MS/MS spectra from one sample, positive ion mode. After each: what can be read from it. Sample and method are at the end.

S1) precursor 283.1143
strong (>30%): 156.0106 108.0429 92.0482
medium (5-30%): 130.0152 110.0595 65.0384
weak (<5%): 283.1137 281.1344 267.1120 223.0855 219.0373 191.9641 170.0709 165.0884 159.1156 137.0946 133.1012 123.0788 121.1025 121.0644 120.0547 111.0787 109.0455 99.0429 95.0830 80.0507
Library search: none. No formula scored well. Low-mass fragments fit 110.0595 C6H8NO+, 92.0482 C6H6N+, 65.0384 C5H5+. tR 2.8 min.

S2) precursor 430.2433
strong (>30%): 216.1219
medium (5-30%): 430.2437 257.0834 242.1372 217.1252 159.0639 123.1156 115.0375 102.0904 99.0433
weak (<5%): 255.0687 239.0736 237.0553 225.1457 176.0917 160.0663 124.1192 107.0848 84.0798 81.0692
Fragments: 216.1219 C10H18NO4+, 159.0639 C7H11O4+. Likely COC(=O)CCC(=O)OCCN1C(C)(C)CC(OC(=O)CCC(=O)OC)CC1(C)C (C21H35NO8, [M+H]+). Likely class: Carboxylic acids and derivatives. tR 2.9 min.
Chance of each structure for C21H35NO8 [M+H]+: COC(=O)CCC(=O)OCCN1C(C)(C)CC(OC(=O)CCC(=O)OC)CC1(C)C, p=0.78; other, p=0.22

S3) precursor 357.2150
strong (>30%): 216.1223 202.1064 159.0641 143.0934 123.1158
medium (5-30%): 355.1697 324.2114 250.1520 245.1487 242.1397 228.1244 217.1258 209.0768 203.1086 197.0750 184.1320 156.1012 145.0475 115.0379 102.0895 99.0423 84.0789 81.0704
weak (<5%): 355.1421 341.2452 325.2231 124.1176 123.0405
Reads as magnesium adduct ion (MgC17H34N2O2Cl+). tR 2.9 min.

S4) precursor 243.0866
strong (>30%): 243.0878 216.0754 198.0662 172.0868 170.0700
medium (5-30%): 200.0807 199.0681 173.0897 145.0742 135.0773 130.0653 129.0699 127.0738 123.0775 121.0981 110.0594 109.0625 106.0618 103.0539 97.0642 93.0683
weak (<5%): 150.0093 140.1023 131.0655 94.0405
Assigned ions: 216.0754 C11H10N3O2+, 200.0807 C11H10N3O+, 170.0700 C10H8N3+, 145.0742 C9H9N2+. Best structure, with high confidence: lumichrome, Cc1cc2nc3[nH]c(=O)[nH]c(=O)c3nc2cc1C (C12H10N4O2, [M+H]+). tR 3.1 min.

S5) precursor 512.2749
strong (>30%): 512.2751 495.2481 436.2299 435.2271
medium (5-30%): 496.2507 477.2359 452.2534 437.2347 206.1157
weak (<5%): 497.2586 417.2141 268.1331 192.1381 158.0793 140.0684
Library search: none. Ranked ion formulas (unconfirmed): C26H43NO7P+ 0.15. tR 3.4 min.

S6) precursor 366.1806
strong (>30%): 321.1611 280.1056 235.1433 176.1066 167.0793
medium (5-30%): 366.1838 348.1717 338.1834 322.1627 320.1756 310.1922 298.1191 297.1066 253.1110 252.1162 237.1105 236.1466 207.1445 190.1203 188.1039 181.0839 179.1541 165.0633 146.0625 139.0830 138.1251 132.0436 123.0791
The ion is C21H24N3O3+. A better scan would help confirm this. tR 3.5 min.

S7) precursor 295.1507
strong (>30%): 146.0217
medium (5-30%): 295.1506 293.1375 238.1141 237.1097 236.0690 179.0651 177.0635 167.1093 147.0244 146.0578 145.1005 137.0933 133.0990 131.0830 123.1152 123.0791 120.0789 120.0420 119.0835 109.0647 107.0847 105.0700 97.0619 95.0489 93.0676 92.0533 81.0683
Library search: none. No formula scored well. Low-mass fragments fit 145.1005 C11H13+, 123.1152 C9H15+, 120.0789 C8H10N+, 119.0835 C9H11+, 107.0847 C8H11+. tR 3.5 min.

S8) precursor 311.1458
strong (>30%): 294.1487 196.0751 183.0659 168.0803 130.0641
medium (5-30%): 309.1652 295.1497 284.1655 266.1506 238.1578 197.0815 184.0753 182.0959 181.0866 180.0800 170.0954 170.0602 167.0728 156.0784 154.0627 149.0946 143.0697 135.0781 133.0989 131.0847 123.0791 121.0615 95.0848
Ion formula probably C14H24NaO6+. A better scan would help confirm this. Much of the strong signal is not assigned to this ion. tR 3.5 min.

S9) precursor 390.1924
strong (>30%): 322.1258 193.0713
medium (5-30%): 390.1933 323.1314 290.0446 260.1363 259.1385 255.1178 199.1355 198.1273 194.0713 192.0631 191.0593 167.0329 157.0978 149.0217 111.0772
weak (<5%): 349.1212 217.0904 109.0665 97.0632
Fragments: 322.1258 C17H16N5O2+, 260.1363 C14H18N3O2+, 193.0713 C8H9N4O2+. Likely Roquefortine C, C=CC(C)(C)C12CC3C(O)=NC(=Cc4cnc[nH]4)C(=O)N3C1Nc1ccccc12 (C22H23N5O2, [M+H]+). tR 3.5 min.
Chance of each structure for C22H23N5O2 [M+H]+: Roquefortine C, C=CC(C)(C)C12CC3C(O)=NC(=Cc4cnc[nH]4)C(=O)N3C1Nc1ccccc12, p=0.85; other, p=0.15

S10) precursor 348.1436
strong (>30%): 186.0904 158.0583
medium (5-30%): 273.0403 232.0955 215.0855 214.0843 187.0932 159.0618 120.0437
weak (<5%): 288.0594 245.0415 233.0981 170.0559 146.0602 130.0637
Assigned ions: 232.0955 C13H14NO3+, 214.0843 C13H12NO2+, 186.0904 C12H12NO+, 158.0583 C10H8NO+. C18H22NO6+; most likely C18H21NO6 as [M+H]+. No structure assigned. tR 3.6 min.

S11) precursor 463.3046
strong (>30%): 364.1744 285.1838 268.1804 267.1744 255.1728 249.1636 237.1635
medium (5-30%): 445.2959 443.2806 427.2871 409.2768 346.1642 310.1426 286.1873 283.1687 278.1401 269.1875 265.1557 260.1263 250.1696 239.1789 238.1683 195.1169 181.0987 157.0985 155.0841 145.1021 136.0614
The ion is C27H43O6+. A better scan would help confirm this. tR 3.6 min.

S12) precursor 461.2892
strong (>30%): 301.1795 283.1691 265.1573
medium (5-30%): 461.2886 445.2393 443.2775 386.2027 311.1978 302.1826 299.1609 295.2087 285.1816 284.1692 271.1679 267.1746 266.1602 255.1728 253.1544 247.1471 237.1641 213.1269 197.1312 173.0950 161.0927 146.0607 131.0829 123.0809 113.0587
The ion is C27H41O6+. A better scan would help confirm this. tR 3.8 min.

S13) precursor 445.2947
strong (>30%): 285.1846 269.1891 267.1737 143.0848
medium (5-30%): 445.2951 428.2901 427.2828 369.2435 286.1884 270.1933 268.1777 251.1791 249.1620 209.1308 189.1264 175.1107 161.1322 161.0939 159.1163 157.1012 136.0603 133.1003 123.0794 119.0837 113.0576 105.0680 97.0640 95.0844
Main product ions: 427.2828 C27H39O4+, 189.1264 C13H17O+, 143.0848 C11H11+, 97.0640 C6H9O+. The ion is C27H41O5+. tR 4.0 min.

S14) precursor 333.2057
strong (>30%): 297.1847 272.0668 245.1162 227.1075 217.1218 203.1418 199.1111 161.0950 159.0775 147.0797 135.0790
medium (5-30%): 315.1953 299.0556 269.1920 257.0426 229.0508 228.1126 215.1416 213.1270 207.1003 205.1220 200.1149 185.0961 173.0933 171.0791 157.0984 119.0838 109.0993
Peaks explained: 203.1418 C14H19O+, 161.0950 C11H13O+, 135.0790 C9H11O+. C20H29O4+; most likely C20H28O4 as [M+H]+. No structure assigned. tR 4.0 min.

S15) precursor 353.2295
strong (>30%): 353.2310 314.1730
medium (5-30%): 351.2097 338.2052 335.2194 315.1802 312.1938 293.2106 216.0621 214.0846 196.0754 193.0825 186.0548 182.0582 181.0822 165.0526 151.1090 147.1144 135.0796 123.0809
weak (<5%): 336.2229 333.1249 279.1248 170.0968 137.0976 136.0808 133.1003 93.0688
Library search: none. No formula scored well. Low-mass fragments fit 135.0796 C9H11O+, 133.1003 C10H13+, 93.0688 C7H9+. tR 4.1 min.

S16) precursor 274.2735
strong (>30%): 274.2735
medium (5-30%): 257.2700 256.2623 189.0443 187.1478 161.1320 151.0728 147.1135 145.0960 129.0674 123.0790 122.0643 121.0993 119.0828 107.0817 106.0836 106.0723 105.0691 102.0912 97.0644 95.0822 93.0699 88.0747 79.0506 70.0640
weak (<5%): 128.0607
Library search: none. No formula scored well. Low-mass fragments fit 102.0912 C5H12NO+, 88.0747 C4H10NO+, 70.0640 C4H8N+. Commonly read as 70.0640 (proline immonium), though other structures fit. tR 4.1 min.

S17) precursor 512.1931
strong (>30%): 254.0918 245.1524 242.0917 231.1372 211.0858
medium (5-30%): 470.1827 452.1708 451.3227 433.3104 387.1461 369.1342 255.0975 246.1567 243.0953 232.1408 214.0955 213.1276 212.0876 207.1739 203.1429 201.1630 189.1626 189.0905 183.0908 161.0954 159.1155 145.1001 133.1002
Ion formula probably C28H26N5O5+. A better scan would help confirm this. tR 4.1 min.

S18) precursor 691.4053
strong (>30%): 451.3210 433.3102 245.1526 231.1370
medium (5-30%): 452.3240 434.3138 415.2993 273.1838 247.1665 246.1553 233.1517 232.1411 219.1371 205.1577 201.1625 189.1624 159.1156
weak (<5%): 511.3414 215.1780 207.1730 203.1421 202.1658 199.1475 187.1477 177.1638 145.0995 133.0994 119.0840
Assigned ions: 451.3210 C23H47O8+, 433.3102 C23H45O7+, 245.1526 C16H21O2+, 231.1370 C15H19O2+. Ion formula probably C38H59O11+. tR 4.1 min.
Chance of each structure for C38H58O11 [M+H]+: CC(=O)OC1CC2(C)C(CCC3(C)C2CCC2=C4C(=O)CC5C(C)COC(O)C45CCC23C)C(C)(C)C1OC1OC(CO)C(O)C(O)C1O, p=0.24; other, p=0.76

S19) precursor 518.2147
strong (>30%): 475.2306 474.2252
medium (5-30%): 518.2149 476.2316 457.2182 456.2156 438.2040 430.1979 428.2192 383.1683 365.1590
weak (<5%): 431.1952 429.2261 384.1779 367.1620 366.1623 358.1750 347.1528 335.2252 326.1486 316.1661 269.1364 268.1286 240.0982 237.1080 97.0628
Peaks explained: 430.1979 C27H28NO4+, 384.1779 C22H26NO5+, 268.1286 C15H19NNaO2+. The ion is C28H33NNaO7+. tR 4.3 min.

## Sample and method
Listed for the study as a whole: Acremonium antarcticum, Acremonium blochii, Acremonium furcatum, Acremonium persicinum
Acquired on: impact HD
Study design: Fungal isolates from a culture collection were grown on a Cheerios-based medium and profiled by LC-MS/MS for molecular networking. The runs include many fungal isolates, medium-only Cheerios controls, blanks and pooled QC.
Preparation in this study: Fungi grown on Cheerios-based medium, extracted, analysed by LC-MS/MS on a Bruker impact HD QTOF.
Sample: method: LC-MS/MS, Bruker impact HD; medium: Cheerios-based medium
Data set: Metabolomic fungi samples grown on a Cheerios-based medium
